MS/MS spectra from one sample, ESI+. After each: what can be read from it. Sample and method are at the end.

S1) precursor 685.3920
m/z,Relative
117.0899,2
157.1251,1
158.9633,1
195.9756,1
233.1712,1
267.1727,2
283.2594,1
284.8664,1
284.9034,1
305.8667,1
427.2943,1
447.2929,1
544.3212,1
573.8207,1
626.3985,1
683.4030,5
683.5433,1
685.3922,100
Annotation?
Composition C34H62KO11+; not identified further. This ion alone may not settle the call. Retention 14.4 min.

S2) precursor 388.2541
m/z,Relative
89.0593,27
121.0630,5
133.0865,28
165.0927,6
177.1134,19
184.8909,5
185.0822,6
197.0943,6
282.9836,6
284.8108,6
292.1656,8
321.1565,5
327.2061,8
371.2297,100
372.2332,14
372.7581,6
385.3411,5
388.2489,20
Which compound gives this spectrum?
Fragment formulas: 371.2297 C16H35O9+, 197.0943 C14H13O+, 121.0630 C8H9O+, 89.0593 C4H9O2+. Likely Octaethylene glycol, OCCOCCOCCOCCOCCOCCOCCOCCO (C16H34O9, [M+NH4]+). Retention 14.5 min.
Ranked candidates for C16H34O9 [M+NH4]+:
Octaethylene glycol, OCCOCCOCCOCCOCCOCCOCCOCCO: 76%
other: 24%

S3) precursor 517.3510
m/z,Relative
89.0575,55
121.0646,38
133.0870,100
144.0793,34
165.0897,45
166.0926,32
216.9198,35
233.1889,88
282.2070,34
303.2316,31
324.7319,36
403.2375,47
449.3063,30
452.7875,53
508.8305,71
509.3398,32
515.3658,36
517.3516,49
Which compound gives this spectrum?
Fragment formulas: 449.3063 C30H41O3+, 303.2316 C20H31O2+, 121.0646 C8H9O+. Ion formula probably C31H49O6+. Some main peaks are unassigned, so the spectrum may be mixed. Retention 14.5 min.

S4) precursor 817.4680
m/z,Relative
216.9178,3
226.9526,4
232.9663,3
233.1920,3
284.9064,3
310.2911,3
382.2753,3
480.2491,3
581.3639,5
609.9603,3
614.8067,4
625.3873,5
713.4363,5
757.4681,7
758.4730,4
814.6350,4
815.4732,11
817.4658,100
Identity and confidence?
Ion formula probably C40H74KO14+. This ion alone may not settle the call. Retention 14.5 min.

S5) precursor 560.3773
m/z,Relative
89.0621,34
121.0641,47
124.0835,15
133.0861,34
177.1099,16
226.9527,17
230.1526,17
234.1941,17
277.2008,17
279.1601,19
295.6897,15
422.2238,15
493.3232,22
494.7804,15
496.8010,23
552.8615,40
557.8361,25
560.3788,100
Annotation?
Ion formula probably C29H54NO9+. This spectrum alone may not be enough to confirm it. Retention 14.5 min.

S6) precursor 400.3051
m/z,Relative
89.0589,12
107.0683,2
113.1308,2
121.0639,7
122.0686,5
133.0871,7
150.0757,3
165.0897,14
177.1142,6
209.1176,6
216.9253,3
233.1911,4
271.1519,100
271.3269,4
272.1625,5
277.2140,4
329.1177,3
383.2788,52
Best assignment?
Mass differences fit NH3 to 383.2788. Assigned ions: 383.2788 C22H39O5+, 271.1519 C14H23O5+. Tentatively Triton X-45(n=4), CC(C)(C)CC(C)(C)c1ccc(OCCOCCOCCOCCO)cc1 (C22H38O5, [M+NH4]+). Retention 14.5 min.
Ranked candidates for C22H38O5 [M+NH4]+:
Triton X-45(n=4), CC(C)(C)CC(C)(C)c1ccc(OCCOCCOCCOCCO)cc1: 67%
CCCCCC(C)(C)c1ccc(OCCOCCOCCOCCO)cc1: 3%
other: 30%

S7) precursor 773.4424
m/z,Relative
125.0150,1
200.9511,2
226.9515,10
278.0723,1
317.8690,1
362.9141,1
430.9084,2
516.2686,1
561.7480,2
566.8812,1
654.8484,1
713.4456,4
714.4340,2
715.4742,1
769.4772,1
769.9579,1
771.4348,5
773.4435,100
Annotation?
Ion formula probably C41H66NaO12+. A better scan would help confirm this. Retention 14.5 min.

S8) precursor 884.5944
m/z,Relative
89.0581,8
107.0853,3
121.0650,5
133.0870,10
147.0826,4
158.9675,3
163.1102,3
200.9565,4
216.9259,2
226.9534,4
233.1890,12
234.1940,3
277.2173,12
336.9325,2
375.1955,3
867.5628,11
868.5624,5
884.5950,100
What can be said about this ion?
Mass differences fit NH3 to 867.5628. Small ions: 107.0853 C8H11+, 89.0581 C4H9O2+. Possible markers: 89.0581 (polyethylene glycol unit). Retention 14.5 min.

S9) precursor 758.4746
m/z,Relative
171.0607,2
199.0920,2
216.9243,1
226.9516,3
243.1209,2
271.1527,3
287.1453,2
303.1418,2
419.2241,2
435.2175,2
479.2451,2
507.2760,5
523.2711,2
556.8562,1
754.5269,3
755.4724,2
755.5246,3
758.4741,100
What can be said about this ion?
Composition C32H72NO18+; not identified further. This ion alone may not settle the call. Retention 14.6 min.

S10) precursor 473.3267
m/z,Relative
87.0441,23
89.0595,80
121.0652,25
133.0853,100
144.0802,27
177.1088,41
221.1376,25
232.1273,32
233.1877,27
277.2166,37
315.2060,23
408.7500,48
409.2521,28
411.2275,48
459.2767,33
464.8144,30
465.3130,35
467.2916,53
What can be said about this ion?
Small ions: 89.0595 C4H9O2+, 87.0441 C4H7O2+. Possible markers: 89.0595 (polyethylene glycol unit). Retention 14.6 min.

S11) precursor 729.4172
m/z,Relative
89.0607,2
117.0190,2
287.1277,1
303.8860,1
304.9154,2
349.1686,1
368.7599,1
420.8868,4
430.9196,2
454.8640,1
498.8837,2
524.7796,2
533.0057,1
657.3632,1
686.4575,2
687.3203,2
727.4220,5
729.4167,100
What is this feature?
Ion formula probably C39H62NaO11+. A better scan would help confirm this. Retention 14.6 min.

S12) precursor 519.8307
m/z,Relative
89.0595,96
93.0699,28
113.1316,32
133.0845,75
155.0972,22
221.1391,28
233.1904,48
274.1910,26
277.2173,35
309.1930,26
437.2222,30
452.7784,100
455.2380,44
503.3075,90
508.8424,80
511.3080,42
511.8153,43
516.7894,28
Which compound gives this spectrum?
Small ions: 113.1316 C8H17+, 93.0699 C7H9+, 89.0595 C4H9O2+. Possible markers: 89.0595 (polyethylene glycol unit). Retention 14.6 min.

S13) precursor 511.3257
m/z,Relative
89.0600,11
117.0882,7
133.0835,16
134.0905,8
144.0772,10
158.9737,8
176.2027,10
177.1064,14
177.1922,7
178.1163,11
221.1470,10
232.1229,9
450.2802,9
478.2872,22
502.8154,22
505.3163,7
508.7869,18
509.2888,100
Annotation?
Small ions: 89.0600 C4H9O2+. Retention 14.6 min.

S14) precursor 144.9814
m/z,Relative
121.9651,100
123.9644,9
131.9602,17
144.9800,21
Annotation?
Reads as inorganic or metal-containing ion. Retention 14.6 min.

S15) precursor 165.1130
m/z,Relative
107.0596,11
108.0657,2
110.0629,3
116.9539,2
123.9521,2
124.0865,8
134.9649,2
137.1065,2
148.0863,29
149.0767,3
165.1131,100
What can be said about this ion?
Mass differences fit NH3 to 148.0863. Composition C8H13N4+; not identified further. A better scan would help confirm this. Retention 14.6 min.
Ranked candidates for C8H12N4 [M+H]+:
N'-(2,6-dimethylpyrimidin-4-yl)ethanimidamide, CC(N)=Nc1cc(C)nc(C)n1: 6%
CC1=NC(C)=NC(C)=NC(C)=N1 (in silico): 6%
N'-(4,6-dimethylpyrimidin-2-yl)ethanimidamide, CC(N)=Nc1nc(C)cc(C)n1: 5%
other: 83%

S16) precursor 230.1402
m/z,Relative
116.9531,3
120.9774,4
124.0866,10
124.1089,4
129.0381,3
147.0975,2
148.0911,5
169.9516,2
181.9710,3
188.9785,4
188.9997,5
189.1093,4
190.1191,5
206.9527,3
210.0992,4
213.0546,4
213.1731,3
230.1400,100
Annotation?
Composition C12H16N5+; not identified further. A better scan would help confirm this. Retention 14.7 min.

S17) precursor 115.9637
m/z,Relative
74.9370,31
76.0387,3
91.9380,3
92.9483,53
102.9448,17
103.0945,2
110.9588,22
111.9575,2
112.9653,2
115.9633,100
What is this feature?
Reads as inorganic or metal-containing ion. Retention 14.7 min.

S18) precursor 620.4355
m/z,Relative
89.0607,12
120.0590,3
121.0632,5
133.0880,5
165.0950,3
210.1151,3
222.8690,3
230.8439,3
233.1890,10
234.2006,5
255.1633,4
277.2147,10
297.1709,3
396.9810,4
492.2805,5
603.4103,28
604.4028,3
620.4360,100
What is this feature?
Mass differences fit NH3 to 603.4103. Ion formula probably C32H62NO10+. Retention 14.7 min.
Ranked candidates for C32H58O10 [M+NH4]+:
CCCCCCCCc1ccc(OCCOCCOCCOCCOCCOCCOCCOCCOCCO)cc1: 32%
other: 68%

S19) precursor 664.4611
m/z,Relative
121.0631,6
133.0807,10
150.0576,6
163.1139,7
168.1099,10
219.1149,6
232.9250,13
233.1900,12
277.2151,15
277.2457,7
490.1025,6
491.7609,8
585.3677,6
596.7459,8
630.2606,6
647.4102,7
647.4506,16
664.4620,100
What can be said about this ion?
Ion formula probably C34H66NO11+. A better scan would help confirm this. Retention 14.7 min.

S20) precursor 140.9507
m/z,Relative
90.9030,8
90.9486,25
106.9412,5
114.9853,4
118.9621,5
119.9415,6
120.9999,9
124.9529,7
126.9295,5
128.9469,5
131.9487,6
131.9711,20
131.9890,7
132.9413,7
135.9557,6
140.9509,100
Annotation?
Reads as inorganic or metal-containing ion. A better scan would help confirm this. Retention 14.8 min.

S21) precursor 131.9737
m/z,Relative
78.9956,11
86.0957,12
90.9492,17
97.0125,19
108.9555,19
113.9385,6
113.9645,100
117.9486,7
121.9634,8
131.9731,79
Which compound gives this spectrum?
Reads as inorganic or metal-containing ion. Retention 14.8 min.

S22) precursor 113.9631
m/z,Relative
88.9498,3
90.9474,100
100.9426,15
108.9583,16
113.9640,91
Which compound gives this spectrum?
Reads as inorganic or metal-containing ion. Retention 14.8 min.

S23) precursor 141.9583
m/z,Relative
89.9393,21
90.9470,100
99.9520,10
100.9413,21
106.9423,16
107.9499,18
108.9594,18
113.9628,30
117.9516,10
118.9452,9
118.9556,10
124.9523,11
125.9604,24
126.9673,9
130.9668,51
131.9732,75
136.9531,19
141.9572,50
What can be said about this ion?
Reads as inorganic or metal-containing ion. Retention 14.9 min.

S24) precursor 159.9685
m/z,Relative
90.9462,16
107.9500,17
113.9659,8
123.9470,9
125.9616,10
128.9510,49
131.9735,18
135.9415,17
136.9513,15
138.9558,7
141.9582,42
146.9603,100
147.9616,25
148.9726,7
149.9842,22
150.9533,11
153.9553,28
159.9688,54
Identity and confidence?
Reads as inorganic or metal-containing ion. Retention 14.9 min.

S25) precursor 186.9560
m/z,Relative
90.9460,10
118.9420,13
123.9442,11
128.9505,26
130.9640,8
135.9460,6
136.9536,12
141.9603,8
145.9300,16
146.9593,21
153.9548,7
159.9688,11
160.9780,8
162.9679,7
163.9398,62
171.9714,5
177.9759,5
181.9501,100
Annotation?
Reads as inorganic or metal-containing ion. Retention 14.9 min.

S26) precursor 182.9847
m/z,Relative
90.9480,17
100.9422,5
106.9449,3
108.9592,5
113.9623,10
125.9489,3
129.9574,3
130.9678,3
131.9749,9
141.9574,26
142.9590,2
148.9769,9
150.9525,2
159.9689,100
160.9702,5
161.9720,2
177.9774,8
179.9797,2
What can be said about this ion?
Reads as inorganic or metal-containing ion. Retention 14.9 min.

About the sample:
Instrument: maXis 4G
Sample: run type: blank
Project: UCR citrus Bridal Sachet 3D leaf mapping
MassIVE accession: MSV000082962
